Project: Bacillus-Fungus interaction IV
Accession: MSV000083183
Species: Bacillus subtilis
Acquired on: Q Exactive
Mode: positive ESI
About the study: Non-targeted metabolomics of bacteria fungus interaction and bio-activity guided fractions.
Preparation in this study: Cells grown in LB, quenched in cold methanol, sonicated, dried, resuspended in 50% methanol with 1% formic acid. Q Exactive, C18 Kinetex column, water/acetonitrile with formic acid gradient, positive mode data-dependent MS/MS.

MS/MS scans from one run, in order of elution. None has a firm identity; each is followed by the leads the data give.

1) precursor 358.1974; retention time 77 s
84.0447:37 86.0966:373[C5H12N+] 98.0604:27 102.0549:41[C4H8NO2+] 116.0707:191[C5H10NO2+] 129.1026:24 132.1019:78[C6H14NO2+] 148.0602:55[C5H10NO4+] 169.1332:28 181.0977:76[C9H13N2O2+] 183.1495:112[C10H19N2O+] 187.1086:24 199.1065:25 209.0928:63[C10H13N2O3+] 211.1445:115[C11H19N2O2+] 215.1389:107[C10H19N2O3+] 227.1030:57[C10H15N2O4+] 243.1344:85[C11H19N2O4+] 245.1134:999[C10H17N2O5+] 358.1984:192[C16H28N3O6+ precursor]
Call: Tentatively Ile-Pro-Glu, CCC(C)C(N)C(=O)N1CCCC1C(=O)NC(CCC(=O)O)C(=O)O or a related isomer (C16H27N3O6, [M+H]+).
Possible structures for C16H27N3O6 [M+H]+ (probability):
- Ile-Pro-Glu, CCC(C)C(N)C(=O)N1CCCC1C(=O)NC(CCC(=O)O)C(=O)O (20%)
- Leu-Pro-Glu, CC(C)CC(N)C(=O)N1CCCC1C(=O)NC(CCC(=O)O)C(=O)O (16%)
- none of these (64%)

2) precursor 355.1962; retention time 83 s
88.9169:16 110.0720:19[C5H8N3+] 165.0636:22[C6H10N2NaO2+] 183.0740:114[C6H12N2NaO3+] 195.1115:43[C8H16N2NaO2+] 224.1010:25[C8H15N3NaO3+] 248.1370:21[C11H19N3NaO2+] 255.3080:17 266.1473:36[C11H21N3NaO3+ (loss of C3H7NO2)] 289.1632:21 293.1457:16 319.1742:62 337.1851:145[C14H26N4NaO4+ (loss of H2O)] 355.1957:999[C14H28N4NaO5+ precursor]
Call: Best ion formula, uncertain: C14H28N4NaO5+.

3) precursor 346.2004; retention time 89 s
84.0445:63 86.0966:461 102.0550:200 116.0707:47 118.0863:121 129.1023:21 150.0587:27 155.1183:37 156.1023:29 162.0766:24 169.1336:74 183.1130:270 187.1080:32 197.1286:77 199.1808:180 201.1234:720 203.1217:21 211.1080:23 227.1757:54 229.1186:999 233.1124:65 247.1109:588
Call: By mass alone: 169.1336 C9H17N2O+, 118.0863 C5H12NO2+, 102.0550 C4H8NO2+, 86.0966 C5H12N+, 84.0445 C4H6NO+. Commonly read as 86.0966 (leucine or isoleucine immonium), though other structures fit. Formula: undetermined. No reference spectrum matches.

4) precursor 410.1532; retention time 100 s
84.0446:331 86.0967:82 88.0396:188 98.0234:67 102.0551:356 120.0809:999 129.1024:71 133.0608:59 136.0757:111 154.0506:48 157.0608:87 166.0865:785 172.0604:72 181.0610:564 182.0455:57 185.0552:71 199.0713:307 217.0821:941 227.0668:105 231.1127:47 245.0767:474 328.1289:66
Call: By mass alone: 157.0608 C6H9N2O3+, 136.0757 C8H10NO+, 129.1024 C6H13N2O+, 120.0809 C8H10N+, 102.0551 C4H8NO2+, 98.0234 C4H4NO2+, 88.0396 C3H6NO2+, 86.0967 C5H12N+, 84.0446 C4H6NO+. Commonly read as 120.0809 (phenylalanine immonium), 84.0446 (glutamate or glutamine fragment), though other structures fit. Formula: undetermined. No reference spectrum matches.

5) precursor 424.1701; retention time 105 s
84.0446:512[C4H6NO+] 84.0811:46[C5H10N+] 86.0967:142[C5H12N+] 102.0551:259[C4H8NO2+] 120.0809:859[C8H10N+] 129.0659:98[C5H9N2O2+] 129.1022:66[C6H13N2O+] 136.0759:145[C8H10NO+] 166.0865:999[C9H12NO2+] 167.0812:165[C8H11N2O2+] 168.0650:44[C8H10NO3+] 195.0757:211[C9H11N2O3+] 213.0876:210[C9H13N2O4+] 231.0959:206 231.1180:32 235.1452:33 241.0823:305[C10H13N2O5+] 259.0933:119[C10H15N2O6+] 277.1185:103[C14H17N2O4+] 335.1025:31 340.1285:69[C18H18N3O4+ (loss of CH8O4)] 398.3370:37
Call: Tentatively Glu-Glu-Phe, NC(CCC(=O)O)C(=O)NC(CCC(=O)O)C(=O)NC(Cc1ccccc1)C(=O)O or a related isomer (C19H25N3O8, [M+H]+). Likely class: Polypeptides.
Possible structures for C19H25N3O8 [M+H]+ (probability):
- Glu-Glu-Phe, NC(CCC(=O)O)C(=O)NC(CCC(=O)O)C(=O)NC(Cc1ccccc1)C(=O)O (67%)
- none of these (33%)

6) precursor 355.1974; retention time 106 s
84.0444:14[C4H6NO+] 84.0809:40[C5H10N+] 86.0967:42[C5H12N+] 110.0715:17[C5H8N3+] 120.0811:33[C8H10N+] 129.1024:24[C6H13N2O+] 151.0480:38[C5H8N2NaO2+] 152.0328:23[C5H7NNaO3+] 165.0638:23[C6H10N2NaO2+] 169.0595:49[C5H10N2NaO3+] 183.0740:72[C6H12N2NaO3+] 183.1137:16 194.1284:26[C10H16N3O+] 195.1099:23 217.1183:14[C9H17N2O4+] 224.1009:38[C8H15N3NaO3+] 248.1379:14[C11H19N3NaO2+] 266.1474:15[C11H21N3NaO3+ (loss of C3H7NO2)] 289.1660:15 319.1748:71 337.1853:103[C14H26N4NaO4+ (loss of H2O)] 355.1959:999[C14H28N4NaO5+ precursor]
Call: Best ion formula, uncertain: C14H28N4NaO5+.

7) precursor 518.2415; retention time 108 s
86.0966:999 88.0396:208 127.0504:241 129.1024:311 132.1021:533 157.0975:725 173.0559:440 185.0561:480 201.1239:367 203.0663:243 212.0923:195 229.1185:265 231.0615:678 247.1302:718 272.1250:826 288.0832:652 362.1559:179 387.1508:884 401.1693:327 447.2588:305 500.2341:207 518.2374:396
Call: By mass alone: 173.0559 C6H9N2O4+, 157.0975 C7H13N2O2+, 132.1021 C6H14NO2+, 129.1024 C6H13N2O+, 127.0504 C5H7N2O2+, 88.0396 C3H6NO2+, 86.0966 C5H12N+. Commonly read as 86.0966 (leucine or isoleucine immonium), though other structures fit. Formula: undetermined. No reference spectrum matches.

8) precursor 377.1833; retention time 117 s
86.0965:71[C5H12N+] 87.0556:94[C3H7N2O+] 120.0808:405[C8H10N+] 125.0710:92[C6H9N2O+] 166.0862:118[C9H12NO2+] 167.0817:62[C8H11N2O2+] 184.1087:217[C8H14N3O2+] 188.0708:65[C11H10NO2+] 195.0769:170[C9H11N2O3+] 212.1036:146[C9H14N3O3+] 227.1180:173[C14H15N2O+] 234.1242:151[C12H16N3O2+] 254.1289:110[C15H16N3O+] 255.1134:94[C15H15N2O2+] 263.1396:681[C14H19N2O3+] 300.1354:120[C16H18N3O3+ (loss of C2H7NO2)] 301.1187:999[C16H17N2O4+ (loss of C2H8N2O)] 342.1443:123[C18H20N3O4+ (loss of H2O + NH3)] 343.1294:956 359.1731:193[C18H23N4O4+ (loss of H2O)] 360.1546:240[C18H22N3O5+ (loss of NH3)] 377.1825:184[C18H25N4O5+ precursor]
Call: Tentatively Asn-Pro-Phe, NC(=O)CC(N)C(=O)N1CCCC1C(=O)NC(Cc1ccccc1)C(=O)O or a related isomer (C18H24N4O5, [M+H]+).
Possible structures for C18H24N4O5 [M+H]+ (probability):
- Asn-Pro-Phe, NC(=O)CC(N)C(=O)N1CCCC1C(=O)NC(Cc1ccccc1)C(=O)O (60%)
- none of these (40%)

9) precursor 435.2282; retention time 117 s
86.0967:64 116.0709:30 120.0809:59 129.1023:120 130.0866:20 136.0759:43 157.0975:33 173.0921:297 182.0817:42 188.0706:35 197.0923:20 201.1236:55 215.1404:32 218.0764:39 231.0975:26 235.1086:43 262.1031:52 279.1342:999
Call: Tentative formulas, best first: C26H31N2O4+, score 0.59. If right, neutral C26H30N2O4, [M+H]+. Under C26H31N2O4+: peaks explained: 279.1342 C14H19N2O4+, 235.1086 C12H15N2O3+, 201.1236 C9H17N2O3+, 182.0817 C9H12NO3+, 173.0921 C7H13N2O3+, 136.0759 C8H10NO+, 129.1023 C6H13N2O+, 120.0809 C8H10N+, 86.0967 C5H12N+. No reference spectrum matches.

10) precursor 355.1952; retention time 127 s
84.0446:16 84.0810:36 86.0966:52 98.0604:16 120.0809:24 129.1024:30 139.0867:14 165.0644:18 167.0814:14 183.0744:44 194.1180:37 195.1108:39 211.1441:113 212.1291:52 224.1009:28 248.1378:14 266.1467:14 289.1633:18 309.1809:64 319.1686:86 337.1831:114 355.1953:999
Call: By mass alone: 139.0867 C7H11N2O+, 129.1024 C6H13N2O+, 120.0809 C8H10N+, 98.0604 C5H8NO+, 86.0966 C5H12N+, 84.0810 C5H10N+, 84.0446 C4H6NO+. Commonly read as 120.0809 (phenylalanine immonium), 86.0966 (leucine or isoleucine immonium), 84.0810 (lysine or pipecolate immonium), though other structures fit. Formula: undetermined. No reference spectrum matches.

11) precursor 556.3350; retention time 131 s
86.0966:158[C5H12N+] 171.1493:184[C9H19N2O+] 199.1443:232[C10H19N2O2+] 245.1135:999[C10H17N2O5+] 312.2293:25 358.1973:51[C16H28N3O6+]
Call: C26H46N5O8+; most likely C26H45N5O8 as [M+H]+. No structure assigned. Likely class: Polypeptides.

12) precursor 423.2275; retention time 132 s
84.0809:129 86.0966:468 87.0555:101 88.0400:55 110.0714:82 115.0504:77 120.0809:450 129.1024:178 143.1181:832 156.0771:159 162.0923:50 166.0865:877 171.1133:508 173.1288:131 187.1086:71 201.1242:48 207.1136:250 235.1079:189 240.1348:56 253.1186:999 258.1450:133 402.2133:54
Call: By mass alone: 173.1288 C8H17N2O2+, 171.1133 C8H15N2O2+, 156.0771 C6H10N3O2+, 143.1181 C7H15N2O+, 129.1024 C6H13N2O+, 120.0809 C8H10N+, 115.0504 C4H7N2O2+, 110.0714 C5H8N3+, 88.0400 C3H6NO2+, 87.0555 C3H7N2O+, 86.0966 C5H12N+, 84.0809 C5H10N+. Commonly read as 120.0809 (phenylalanine immonium), 86.0966 (leucine or isoleucine immonium), though other structures fit. Tentative formulas, best first: C25H31N2O4+, score 0.23. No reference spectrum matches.

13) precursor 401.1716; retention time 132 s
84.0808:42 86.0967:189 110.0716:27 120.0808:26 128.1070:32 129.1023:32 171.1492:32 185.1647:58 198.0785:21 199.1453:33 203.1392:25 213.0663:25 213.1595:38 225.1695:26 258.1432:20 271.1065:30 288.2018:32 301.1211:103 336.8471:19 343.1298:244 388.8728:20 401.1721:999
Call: Reads as metal adduct ion.

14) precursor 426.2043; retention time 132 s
86.0965:223[C5H12N+] 104.0530:73 110.0716:53[C5H8N3+] 116.0707:927[C5H10NO2+] 120.0809:982[C8H10N+] 129.1020:43[C6H13N2O+] 133.0319:38 136.0758:999[C8H10NO+] 150.0589:65 163.1825:35 170.9690:36 172.1164:45 217.1373:113 231.1133:59[C13H15N2O2+] 233.0952:47 249.1242:66[C13H17N2O3+] 249.1611:42[C14H21N2O2+] 261.1270:36 279.1358:37 283.1443:609[C17H19N2O2+] 311.1385:79[C18H19N2O3+] 319.7793:37
Call: Likely Phe-Tyr-Pro, NC(Cc1ccccc1)C(=O)NC(Cc1ccc(O)cc1)C(=O)N1CCCC1C(=O)O or a close isomer (C23H27N3O5, [M+H]+). Likely class: Carboxylic acids and derivatives.
Possible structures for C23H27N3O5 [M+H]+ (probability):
- Phe-Tyr-Pro, NC(Cc1ccccc1)C(=O)NC(Cc1ccc(O)cc1)C(=O)N1CCCC1C(=O)O (74%)
- none of these (26%)

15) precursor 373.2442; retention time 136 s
83.0607:31 84.0446:47[C4H6NO+] 84.0809:86[C5H10N+] 86.0966:999[C5H12N+] 101.0709:27 129.0659:22 129.1022:194[C6H13N2O+] 131.1180:211[C6H15N2O+] 132.1020:120[C6H14NO2+] 157.1338:23 196.1445:84[C10H18N3O+] 197.1285:107[C10H17N2O2+] 208.0971:51 214.1549:49[C10H20N3O2+] 225.1237:135[C11H17N2O3+] 242.1501:439[C11H20N3O3+] 242.1875:24 243.1342:103[C11H19N2O4+] 260.1611:61[C11H22N3O4+] 260.1969:20 355.2355:41[C17H31N4O4+ (loss of H2O)] 373.2436:22[C17H33N4O5+ precursor]
Call: Tentatively Gln-Leu-Ile, CCC(C)C(NC(=O)C(CC(C)C)NC(=O)C(N)CCC(N)=O)C(=O)O or a related isomer (C17H32N4O5, [M+H]+). Likely class: Carboxylic acids and derivatives.

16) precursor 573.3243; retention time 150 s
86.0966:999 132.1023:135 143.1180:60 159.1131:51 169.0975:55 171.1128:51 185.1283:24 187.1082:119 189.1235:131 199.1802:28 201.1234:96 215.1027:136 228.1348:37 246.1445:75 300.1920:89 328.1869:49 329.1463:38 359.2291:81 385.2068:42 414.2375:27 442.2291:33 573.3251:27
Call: By mass alone: 171.1128 C8H15N2O2+, 169.0975 C8H13N2O2+, 159.1131 C7H15N2O2+, 143.1180 C7H15N2O+, 132.1023 C6H14NO2+, 86.0966 C5H12N+. Commonly read as 86.0966 (leucine or isoleucine immonium), though other structures fit. Tentative formulas, best first: C25H45N6O9+, score 0.41. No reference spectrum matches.

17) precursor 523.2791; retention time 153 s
86.0966:309[C5H12N+] 91.0542:26 119.0494:36 120.0810:71[C8H10N+] 132.1017:23 136.0760:999[C8H10NO+] 183.1138:43[C9H15N2O2+] 201.1236:88[C9H17N2O3+] 229.1191:122[C10H17N2O4+] 245.0788:22 249.1604:87[C14H21N2O2+] 251.1029:135[C12H15N2O4+] 279.0986:61[C13H15N2O5+] 279.1697:37 295.1659:247[C15H23N2O4+] 392.1810:57[C19H26N3O6+] 453.2588:21
Call: C25H39N4O8+; most likely C25H38N4O8 as [M+H]+. No structure assigned. Likely class: Polypeptides.

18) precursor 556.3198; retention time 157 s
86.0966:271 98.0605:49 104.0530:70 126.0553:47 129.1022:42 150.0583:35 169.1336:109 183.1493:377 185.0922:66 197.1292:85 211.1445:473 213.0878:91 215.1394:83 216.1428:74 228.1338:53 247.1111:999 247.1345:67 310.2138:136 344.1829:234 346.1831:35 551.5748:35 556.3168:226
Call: By mass alone: 169.1336 C9H17N2O+, 86.0966 C5H12N+. Commonly read as 86.0966 (leucine or isoleucine immonium), though other structures fit. Formula: undetermined. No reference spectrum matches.

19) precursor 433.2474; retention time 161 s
86.0966:521[C5H12N+] 120.0808:136[C8H10N+] 127.0867:752[C6H11N2O+] 130.0656:56[C9H8N+] 132.0808:127[C9H10N+] 143.0452:123[C5H7N2O3+] 143.1178:115[C7H15N2O+] 155.0817:999[C7H11N2O2+] 158.0830:49 159.0921:117[C10H11N2+] 166.0870:60[C9H12NO2+] 170.0595:74[C11H8NO+] 183.1500:68[C10H19N2O+] 187.0867:55[C11H11N2O+] 201.1233:50[C9H17N2O3+] 240.1709:128[C12H22N3O2+] 263.1393:736[C14H19N2O3+] 268.1655:229[C13H22N3O3+] 274.1187:207[C14H16N3O3+] 284.1033:96 302.1144:101[C15H16N3O4+] 433.2459:124[C22H33N4O5+ precursor]
Call: C22H33N4O5+; most likely C22H32N4O5 as [M+H]+. No structure assigned. Likely class: Polypeptides. This scan alone may not settle the call.

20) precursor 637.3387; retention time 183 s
84.0810:374[C5H10N+] 86.0966:42[C5H12N+] 120.0808:358[C8H10N+] 129.1024:999[C6H13N2O+] 155.1178:66[C8H15N2O+] 182.1288:36 199.1052:23 261.1057:35 276.1711:86[C15H22N3O2+] 289.1004:89 331.2352:60[C15H31N4O4+] 417.1929:55 488.2336:80[C24H34N5O4S+] 506.2422:116[C24H36N5O5S+] 601.5571:27 619.3267:29 637.3399:191[C30H49N6O7S+ precursor]
Call: C30H49N6O7S+; most likely C30H48N6O7S as [M+H]+. No structure assigned. Likely class: Polypeptides.

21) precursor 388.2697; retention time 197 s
79.0547:47[C6H7+] 81.0701:95[C6H9+] 93.0699:55[C7H9+] 95.0858:111[C7H11+] 102.0551:325[C4H8NO2+] 106.0499:204[C3H8NO3+] 107.0857:91[C8H11+] 109.1008:42[C8H13+] 119.0860:64[C9H11+] 120.0658:999[C4H10NO3+] 121.1013:93[C9H13+] 131.0850:44[C10H11+] 133.1015:72[C10H13+] 135.1168:78[C10H15+] 145.1014:65[C11H13+] 149.1331:119[C11H17+] 159.1170:72[C12H15+] 215.1800:148 233.1903:115 334.2383:49[C20H32NO3+ (loss of 3 H2O)] 352.2496:279[C20H34NO4+ (loss of 2 H2O)] 370.2589:117[C20H36NO5+ (loss of H2O)]
Call: C20H38NO6+; most likely C20H37NO6 as [M+H]+. No structure assigned. This scan alone may not settle the call.

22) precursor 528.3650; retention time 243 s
84.0447:136[C4H6NO+] 102.0550:167[C4H8NO2+] 115.0867:999[C5H11N2O+] 130.0499:140[C5H8NO3+] 148.0608:36 226.1191:35 249.2212:25 258.7198:20 266.2482:51[C17H32NO+] 350.2724:23 368.2800:53[C21H38NO4+] 378.2646:31 396.2754:124[C22H38NO5+] 414.2853:104[C22H40NO6+] 513.3974:21
Call: C27H50N3O7+; most likely C27H49N3O7 as [M+H]+. No structure assigned. Likely class: Carboxylic acids and derivatives.
